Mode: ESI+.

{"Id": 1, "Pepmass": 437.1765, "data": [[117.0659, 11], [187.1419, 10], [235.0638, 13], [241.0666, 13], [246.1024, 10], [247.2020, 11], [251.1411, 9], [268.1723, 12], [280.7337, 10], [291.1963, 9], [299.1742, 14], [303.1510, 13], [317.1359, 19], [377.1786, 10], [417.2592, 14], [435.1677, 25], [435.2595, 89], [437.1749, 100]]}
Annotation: Best ion formula, uncertain: C20H30NaO9+. A better scan would help confirm this. RT = 253 s

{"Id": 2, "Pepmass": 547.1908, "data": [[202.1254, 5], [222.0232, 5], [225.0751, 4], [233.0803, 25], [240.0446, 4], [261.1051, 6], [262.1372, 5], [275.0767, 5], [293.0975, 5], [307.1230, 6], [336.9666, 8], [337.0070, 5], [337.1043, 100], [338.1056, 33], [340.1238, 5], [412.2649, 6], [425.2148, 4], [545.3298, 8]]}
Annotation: Tentative formulas, best first: C26H31N2O11+ (score 0.11, explains 81%). RT = 255 s

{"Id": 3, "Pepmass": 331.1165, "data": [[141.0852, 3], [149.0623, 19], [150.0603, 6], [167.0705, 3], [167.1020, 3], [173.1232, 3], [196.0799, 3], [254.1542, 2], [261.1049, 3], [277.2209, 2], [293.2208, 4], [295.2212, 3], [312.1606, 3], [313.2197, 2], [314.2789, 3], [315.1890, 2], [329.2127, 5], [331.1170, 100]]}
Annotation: Best ion formula, uncertain: C18H19O6+. A better scan would help confirm this. RT = 257 s

{"Id": 4, "Pepmass": 575.2212, "data": [[243.1020, 4], [259.0918, 9, "C13H16NaO4+"], [261.1111, 55], [262.1068, 7], [337.1063, 100], [338.1117, 29], [365.1359, 22]]}
Annotation: Best ion formula, uncertain: C31H36NaO9+. Estimated probability 0.60. RT = 259 s

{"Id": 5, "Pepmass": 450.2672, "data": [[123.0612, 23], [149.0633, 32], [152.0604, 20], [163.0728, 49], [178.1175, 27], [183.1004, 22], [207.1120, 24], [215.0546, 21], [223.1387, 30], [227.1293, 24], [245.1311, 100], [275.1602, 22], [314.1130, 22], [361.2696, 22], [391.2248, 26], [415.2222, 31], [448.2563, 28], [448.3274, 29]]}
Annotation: Best ion formula, uncertain: C21H40NO9+. A better scan would help confirm this. RT = 259 s

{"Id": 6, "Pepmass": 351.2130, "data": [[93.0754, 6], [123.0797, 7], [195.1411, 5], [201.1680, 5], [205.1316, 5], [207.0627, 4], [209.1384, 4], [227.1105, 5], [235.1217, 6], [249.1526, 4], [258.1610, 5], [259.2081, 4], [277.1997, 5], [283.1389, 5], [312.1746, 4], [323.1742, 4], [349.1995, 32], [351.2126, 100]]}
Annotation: Best ion formula, uncertain: C20H31O5+. A better scan would help confirm this. RT = 260 s

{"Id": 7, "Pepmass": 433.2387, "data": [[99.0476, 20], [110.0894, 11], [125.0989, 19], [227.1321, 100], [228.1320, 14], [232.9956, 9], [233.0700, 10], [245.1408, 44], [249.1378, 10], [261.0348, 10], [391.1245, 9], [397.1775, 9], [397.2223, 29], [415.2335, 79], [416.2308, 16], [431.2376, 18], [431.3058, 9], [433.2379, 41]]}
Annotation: Ion formula C21H37O9+; adduct and structure open. A better scan would help confirm this. RT = 260 s

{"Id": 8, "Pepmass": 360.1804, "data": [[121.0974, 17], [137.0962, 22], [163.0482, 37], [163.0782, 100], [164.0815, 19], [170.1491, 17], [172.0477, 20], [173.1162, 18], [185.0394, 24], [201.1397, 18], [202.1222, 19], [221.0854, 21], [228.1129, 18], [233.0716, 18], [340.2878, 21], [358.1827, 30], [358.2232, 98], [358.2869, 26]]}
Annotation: Ion formula C20H26NO5+; adduct and structure open. A better scan would help confirm this. Some main peaks are unassigned, so the spectrum may be mixed. RT = 260 s

{"Id": 9, "Pepmass": 429.3311, "data": [[84.0499, 2], [125.0955, 2, "C8H13O+"], [127.0801, 2], [130.0504, 10, "C5H8NO3+"], [131.0555, 2], [148.0615, 15, "C5H10NO4+"], [169.1585, 2, "C11H21O+"], [203.1044, 2, "C8H15N2O4+"], [245.1366, 2, "C12H21O5+"], [261.1216, 1], [265.2494, 3], [394.2016, 2], [411.2373, 2], [412.2635, 2], [412.3062, 2, "C23H42NO5+ (NH3 lost)"], [415.2358, 3], [427.2606, 4], [429.3302, 100, "C23H45N2O5+ (precursor)"]]}
Annotation: Best ion formula, uncertain: C23H45N2O5+. Estimated probability 0.61. RT = 261 s

{"Id": 10, "Pepmass": 601.3517, "data": [[107.0485, 18, "C7H7O+"], [147.0829, 9], [189.1293, 16, "C13H17O+"], [220.1465, 5], [261.0888, 9, "C18H13O2+"], [261.1133, 12, "C15H17O4+"], [282.1597, 4], [283.1678, 100, "C19H23O2+"], [284.1710, 10], [301.0583, 5], [337.0923, 9], [338.0971, 5], [365.1370, 36, "C22H21O5+"], [366.1276, 6], [601.3600, 4]]}
Annotation: Best ion formula, uncertain: C38H49O6+. A better scan would help confirm this. Estimated probability 0.75. RT = 263 s

{"Id": 11, "Pepmass": 211.0981, "data": [[95.0904, 5], [105.0339, 24, "C7H5O+"], [105.0708, 6, "C8H9+"], [109.0644, 5, "C7H9O+"], [121.1032, 4], [133.0688, 7], [135.0877, 4], [147.1213, 5], [149.0601, 100, "C9H9O2+ (C2H6O2 lost)"], [150.0573, 19], [154.0589, 4], [163.0811, 6], [165.1134, 4], [193.1228, 39], [194.1281, 5], [195.1301, 8], [195.1457, 9]]}
Annotation: Ion C11H15O4+, likely [M+H]+ of C11H14O4; structure open. Likely class: Benzene and substituted derivatives. A better scan would help confirm this. Estimated probability 0.89. RT = 264 s.
Ranked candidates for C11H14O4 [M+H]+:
  0.45 2-(2-Hydroxyethoxy)ethyl benzoate, O=C(OCCOCCO)c1ccccc1
  0.55 something else

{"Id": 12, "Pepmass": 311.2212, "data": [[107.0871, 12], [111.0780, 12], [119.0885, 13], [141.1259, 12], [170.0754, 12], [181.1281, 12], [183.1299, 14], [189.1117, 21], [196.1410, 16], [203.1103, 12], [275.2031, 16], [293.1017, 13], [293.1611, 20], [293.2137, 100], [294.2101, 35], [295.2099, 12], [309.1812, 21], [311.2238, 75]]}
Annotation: Ion formula C18H31O4+; adduct and structure open. A better scan would help confirm this. RT = 264 s

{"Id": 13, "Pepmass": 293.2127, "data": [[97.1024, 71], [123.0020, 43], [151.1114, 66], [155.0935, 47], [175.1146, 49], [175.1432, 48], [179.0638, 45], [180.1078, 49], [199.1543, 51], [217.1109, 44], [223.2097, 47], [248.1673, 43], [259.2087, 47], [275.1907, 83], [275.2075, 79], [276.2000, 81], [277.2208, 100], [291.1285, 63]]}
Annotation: Best ion formula, uncertain: C18H29O3+. A better scan would help confirm this. Some main peaks are unassigned, so the spectrum may be mixed. RT = 264 s

{"Id": 14, "Pepmass": 329.2325, "data": [[99.0824, 15], [131.0834, 17], [149.0628, 19], [149.0976, 13, "C10H13O+"], [155.1062, 18, "C9H15O2+"], [157.0981, 23], [157.1213, 19, "C9H17O2+"], [158.1289, 17], [161.0921, 15], [173.0890, 16], [173.1124, 22], [173.1277, 20], [177.1341, 14], [211.1368, 14], [257.1802, 15], [293.2086, 100, "C18H29O3+ (2 H2O lost)"], [311.2201, 65, "C18H31O4+ (H2O lost)"], [312.2294, 16]]}
Annotation: Best ion formula, uncertain: C18H33O5+. A better scan would help confirm this. Estimated probability 0.86. RT = 268 s

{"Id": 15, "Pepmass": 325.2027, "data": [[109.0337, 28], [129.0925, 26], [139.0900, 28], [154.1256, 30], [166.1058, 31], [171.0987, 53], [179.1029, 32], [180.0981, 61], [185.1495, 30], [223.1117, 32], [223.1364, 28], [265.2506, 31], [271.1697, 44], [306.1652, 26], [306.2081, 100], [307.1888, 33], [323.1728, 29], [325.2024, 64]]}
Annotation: Best ion formula, uncertain: C18H29O5+. A better scan would help confirm this. Some main peaks are unassigned, so the spectrum may be mixed. RT = 277 s

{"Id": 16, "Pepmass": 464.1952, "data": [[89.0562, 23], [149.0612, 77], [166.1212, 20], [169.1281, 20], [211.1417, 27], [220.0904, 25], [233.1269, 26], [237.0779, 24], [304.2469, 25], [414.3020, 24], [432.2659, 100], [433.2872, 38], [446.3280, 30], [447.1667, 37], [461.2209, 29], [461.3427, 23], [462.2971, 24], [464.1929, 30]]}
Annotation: Best ion formula, uncertain: C23H30NO9+. A better scan would help confirm this. RT = 277 s

{"Id": 17, "Pepmass": 332.1453, "data": [[121.0293, 16, "C7H5O2+"], [149.0611, 53, "C9H9O2+"], [150.0681, 4], [165.0566, 100], [166.0590, 11]]}
Annotation: Best ion formula, uncertain: C18H22NO5+. A better scan would help confirm this. Estimated probability 0.81. RT = 277 s

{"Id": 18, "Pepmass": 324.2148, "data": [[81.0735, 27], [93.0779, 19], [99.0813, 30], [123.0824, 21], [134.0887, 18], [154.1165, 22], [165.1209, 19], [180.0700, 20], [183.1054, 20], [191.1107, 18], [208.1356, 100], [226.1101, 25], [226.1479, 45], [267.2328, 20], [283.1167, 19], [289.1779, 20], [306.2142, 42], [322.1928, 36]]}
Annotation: Best ion formula, uncertain: C18H30NO4+. A better scan would help confirm this. RT = 279 s

{"Id": 19, "Pepmass": 239.1286, "data": [[97.1033, 19], [105.0367, 14], [117.0696, 13, "C9H9+"], [117.0912, 8, "C6H13O2+"], [133.1066, 6], [162.0718, 14], [163.0738, 100, "C10H11O2+ (C3H8O2 lost)"], [163.1593, 10], [164.0820, 20], [179.1472, 14], [207.0718, 10], [218.1071, 11], [221.1014, 9], [221.1568, 13], [223.0934, 10], [223.1738, 9], [239.1324, 7]]}
Annotation: Ion C13H19O4+, likely [M+H]+ of C13H18O4; structure open. A better scan would help confirm this. Estimated probability 0.88. RT = 281 s.
Ranked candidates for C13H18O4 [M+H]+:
  0.30 1-(2-hydroxypropoxy)propan-2-yl benzoate, CC(O)COCC(C)OC(=O)c1ccccc1
  0.07 1-(1-hydroxypropan-2-yloxy)propan-2-yl benzoate, CC(CO)OCC(C)OC(=O)c1ccccc1
  0.63 something else

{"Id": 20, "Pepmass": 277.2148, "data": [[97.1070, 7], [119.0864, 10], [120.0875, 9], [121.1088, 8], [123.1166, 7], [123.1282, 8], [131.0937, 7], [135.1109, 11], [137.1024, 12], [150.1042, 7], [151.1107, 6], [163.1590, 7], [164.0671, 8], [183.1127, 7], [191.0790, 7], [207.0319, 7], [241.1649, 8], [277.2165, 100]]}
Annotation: Best ion formula, uncertain: C18H29O2+. RT = 281 s

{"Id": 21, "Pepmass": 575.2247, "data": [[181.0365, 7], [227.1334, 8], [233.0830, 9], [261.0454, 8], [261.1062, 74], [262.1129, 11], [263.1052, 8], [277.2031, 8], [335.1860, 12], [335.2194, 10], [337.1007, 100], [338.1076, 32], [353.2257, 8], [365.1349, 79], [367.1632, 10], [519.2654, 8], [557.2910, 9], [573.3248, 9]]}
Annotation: Best ion formula, uncertain: C31H36NaO9+. A better scan would help confirm this. Some main peaks are unassigned, so the spectrum may be mixed. RT = 281 s

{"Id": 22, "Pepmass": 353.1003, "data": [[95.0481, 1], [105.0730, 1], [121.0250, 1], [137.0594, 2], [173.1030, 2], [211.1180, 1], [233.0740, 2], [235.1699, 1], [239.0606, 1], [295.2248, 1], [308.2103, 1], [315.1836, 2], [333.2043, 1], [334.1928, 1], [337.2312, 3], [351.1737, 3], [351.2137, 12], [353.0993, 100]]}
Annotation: Best ion formula, uncertain: C18H18NaO6+. This ion alone may not settle the call. RT = 282 s

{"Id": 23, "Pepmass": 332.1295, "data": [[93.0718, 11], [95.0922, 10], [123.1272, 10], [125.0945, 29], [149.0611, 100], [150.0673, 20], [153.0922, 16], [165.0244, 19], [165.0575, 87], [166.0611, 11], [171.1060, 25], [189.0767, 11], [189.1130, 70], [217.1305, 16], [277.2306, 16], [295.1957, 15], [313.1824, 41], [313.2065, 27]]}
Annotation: No annotation. RT = 284 s

{"Id": 24, "Pepmass": 331.1179, "data": [[98.0869, 6], [149.0615, 100, "C9H9O2+"], [165.0592, 19], [171.1148, 11], [175.1546, 7], [189.1053, 30], [190.1076, 6], [216.0985, 7], [259.1640, 6], [278.1808, 8], [293.2090, 12], [295.2187, 11], [312.1769, 6], [313.1544, 8], [313.1808, 9], [313.2198, 7], [313.2434, 7], [315.0676, 7]]}
Annotation: Ion C18H19O6+, likely [M+H]+ of C18H18O6; structure open. Likely class: Benzene and substituted derivatives. A better scan would help confirm this. Estimated probability 0.91. RT = 284 s.
Ranked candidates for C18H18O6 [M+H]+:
  0.07 O=C(OCCOCCOC(=O)c1ccc(O)cc1)c1ccccc1 (in silico)
  0.04 O=C(OCCOCCOC(=O)c1ccccc1O)c1ccccc1 (in silico)
  0.89 something else

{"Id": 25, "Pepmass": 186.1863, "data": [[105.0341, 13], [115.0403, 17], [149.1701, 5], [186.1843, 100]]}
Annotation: Best ion formula, uncertain: C11H24NO+. A better scan would help confirm this. RT = 286 s

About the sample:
Organism: Homo sapiens
MS platform: maXis
Study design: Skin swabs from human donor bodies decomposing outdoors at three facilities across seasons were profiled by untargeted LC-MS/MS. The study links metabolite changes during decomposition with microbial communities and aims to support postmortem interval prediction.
Sample: material: skin swab; treatment: decomposition of donor body outdoors; extract: 80% methanol; clinical group: deceased; method: reverse phase C18, positive ESI, maXis II
Study: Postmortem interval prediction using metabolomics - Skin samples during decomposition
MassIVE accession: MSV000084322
